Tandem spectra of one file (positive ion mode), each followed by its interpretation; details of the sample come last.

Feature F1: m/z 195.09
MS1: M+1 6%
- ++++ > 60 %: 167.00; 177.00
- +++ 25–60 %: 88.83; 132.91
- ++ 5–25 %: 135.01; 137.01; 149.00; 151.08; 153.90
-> Best ion formula, uncertain: C8H11N4O2+. The call may need more than this one scan. RT = 1237 s Collision energy 35.

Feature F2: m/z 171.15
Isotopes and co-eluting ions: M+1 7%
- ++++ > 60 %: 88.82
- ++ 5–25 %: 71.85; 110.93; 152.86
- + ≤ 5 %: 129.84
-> Best ion formula, uncertain: C9H19N2O+. The call may need more than this one scan. RT = 1239 s Collision energy 35.

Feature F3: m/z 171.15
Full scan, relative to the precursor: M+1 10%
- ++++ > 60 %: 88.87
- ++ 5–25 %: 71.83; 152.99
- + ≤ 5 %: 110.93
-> Best ion formula, uncertain: C9H19N2O+. The call may need more than this one scan. RT = 1241 s Collision energy 35.

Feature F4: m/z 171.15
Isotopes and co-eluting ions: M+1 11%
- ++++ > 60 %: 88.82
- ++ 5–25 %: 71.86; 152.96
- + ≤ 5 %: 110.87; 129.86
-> Best ion formula, uncertain: C9H19N2O+. The call may need more than this one scan. RT = 1243 s Collision energy 35.

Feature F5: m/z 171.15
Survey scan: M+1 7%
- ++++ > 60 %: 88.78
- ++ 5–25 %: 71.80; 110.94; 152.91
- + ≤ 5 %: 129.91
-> Best ion formula, uncertain: C9H19N2O+. The call may need more than this one scan. RT = 1245 s Collision energy 35.

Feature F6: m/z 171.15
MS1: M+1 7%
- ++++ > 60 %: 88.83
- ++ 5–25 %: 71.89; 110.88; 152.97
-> Best ion formula, uncertain: C9H19N2O+. The call may need more than this one scan. RT = 1246 s Collision energy 35.

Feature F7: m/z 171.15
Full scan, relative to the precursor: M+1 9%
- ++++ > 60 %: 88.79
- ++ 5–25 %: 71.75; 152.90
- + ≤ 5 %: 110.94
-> Best ion formula, uncertain: C9H19N2O+. The call may need more than this one scan. RT = 1248 s Collision energy 35.

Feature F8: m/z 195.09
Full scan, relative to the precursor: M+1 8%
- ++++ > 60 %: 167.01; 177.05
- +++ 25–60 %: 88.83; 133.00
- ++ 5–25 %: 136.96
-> Best ion formula, uncertain: C8H11N4O2+. The call may need more than this one scan. RT = 1249 s Collision energy 35.

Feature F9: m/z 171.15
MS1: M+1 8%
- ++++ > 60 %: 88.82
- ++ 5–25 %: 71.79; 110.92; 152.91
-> Best ion formula, uncertain: C9H19N2O+. The call may need more than this one scan. RT = 1250 s Collision energy 35.

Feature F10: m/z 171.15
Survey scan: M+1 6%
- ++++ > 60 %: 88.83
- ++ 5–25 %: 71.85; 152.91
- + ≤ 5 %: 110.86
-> Best ion formula, uncertain: C9H19N2O+. The call may need more than this one scan. RT = 1252 s Collision energy 35.

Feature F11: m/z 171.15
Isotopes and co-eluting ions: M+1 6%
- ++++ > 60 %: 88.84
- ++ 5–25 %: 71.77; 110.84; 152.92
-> Best ion formula, uncertain: C9H19N2O+. The call may need more than this one scan. RT = 1254 s Collision energy 35.

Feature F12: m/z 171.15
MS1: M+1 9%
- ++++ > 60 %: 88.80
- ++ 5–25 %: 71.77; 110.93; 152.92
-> Best ion formula, uncertain: C9H19N2O+. The call may need more than this one scan. RT = 1256 s Collision energy 35.

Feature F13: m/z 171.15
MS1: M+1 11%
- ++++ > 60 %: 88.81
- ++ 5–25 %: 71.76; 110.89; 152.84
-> Best ion formula, uncertain: C9H19N2O+. The call may need more than this one scan. RT = 1258 s Collision energy 35.

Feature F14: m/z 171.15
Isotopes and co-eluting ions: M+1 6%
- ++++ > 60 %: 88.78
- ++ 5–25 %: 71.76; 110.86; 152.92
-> Best ion formula, uncertain: C9H19N2O+. The call may need more than this one scan. RT = 1260 s Collision energy 35.

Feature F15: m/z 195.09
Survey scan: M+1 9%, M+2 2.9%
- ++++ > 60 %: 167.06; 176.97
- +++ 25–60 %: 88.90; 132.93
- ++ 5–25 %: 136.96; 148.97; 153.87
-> Best ion formula, uncertain: C8H11N4O2+. The call may need more than this one scan. RT = 1262 s Collision energy 35.

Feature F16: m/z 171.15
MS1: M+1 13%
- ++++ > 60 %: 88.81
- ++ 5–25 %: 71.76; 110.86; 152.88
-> Best ion formula, uncertain: C9H19N2O+. The call may need more than this one scan. RT = 1263 s Collision energy 35.

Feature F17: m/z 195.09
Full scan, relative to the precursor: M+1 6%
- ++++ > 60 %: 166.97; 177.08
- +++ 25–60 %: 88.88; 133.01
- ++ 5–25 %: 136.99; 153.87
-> Best ion formula, uncertain: C8H11N4O2+. The call may need more than this one scan. RT = 1264 s Collision energy 35.

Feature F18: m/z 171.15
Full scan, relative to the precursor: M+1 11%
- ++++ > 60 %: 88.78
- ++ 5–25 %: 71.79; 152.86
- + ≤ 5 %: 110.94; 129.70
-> Best ion formula, uncertain: C9H19N2O+. The call may need more than this one scan. RT = 1265 s Collision energy 35.

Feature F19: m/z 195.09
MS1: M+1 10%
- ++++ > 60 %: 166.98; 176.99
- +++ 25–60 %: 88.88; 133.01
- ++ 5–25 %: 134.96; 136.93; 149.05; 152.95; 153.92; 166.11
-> Best ion formula, uncertain: C8H11N4O2+. The call may need more than this one scan. RT = 1266 s Collision energy 35.

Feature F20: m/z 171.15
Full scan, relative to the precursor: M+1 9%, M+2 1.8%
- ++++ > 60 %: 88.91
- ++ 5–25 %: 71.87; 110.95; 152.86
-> Best ion formula, uncertain: C9H19N2O+. The call may need more than this one scan. RT = 1267 s Collision energy 35.

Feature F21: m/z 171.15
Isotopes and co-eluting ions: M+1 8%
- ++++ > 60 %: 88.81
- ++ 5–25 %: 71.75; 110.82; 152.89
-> Best ion formula, uncertain: C9H19N2O+. The call may need more than this one scan. RT = 1269 s Collision energy 35.

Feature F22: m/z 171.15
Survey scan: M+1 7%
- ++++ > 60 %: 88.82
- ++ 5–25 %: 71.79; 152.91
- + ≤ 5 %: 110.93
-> Best ion formula, uncertain: C9H19N2O+. The call may need more than this one scan. RT = 1271 s Collision energy 35.

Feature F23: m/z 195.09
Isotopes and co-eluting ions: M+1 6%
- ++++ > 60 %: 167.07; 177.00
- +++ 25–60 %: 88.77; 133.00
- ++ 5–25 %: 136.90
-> Best ion formula, uncertain: C8H11N4O2+. The call may need more than this one scan. RT = 1271 s Collision energy 35.

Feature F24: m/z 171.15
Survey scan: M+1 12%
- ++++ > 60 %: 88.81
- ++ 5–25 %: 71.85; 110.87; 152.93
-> Best ion formula, uncertain: C9H19N2O+. The call may need more than this one scan. RT = 1273 s Collision energy 35.

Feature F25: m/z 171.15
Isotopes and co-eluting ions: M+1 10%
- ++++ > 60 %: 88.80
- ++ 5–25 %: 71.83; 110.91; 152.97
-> Best ion formula, uncertain: C9H19N2O+. The call may need more than this one scan. RT = 1275 s Collision energy 35.

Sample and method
Species named by the depositors: Solanum lycopersicum
MS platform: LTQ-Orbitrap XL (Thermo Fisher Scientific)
Sample metadata: organism: Solanum lycopersicum; tissue: fruit; isolate: KTP001
Dataset: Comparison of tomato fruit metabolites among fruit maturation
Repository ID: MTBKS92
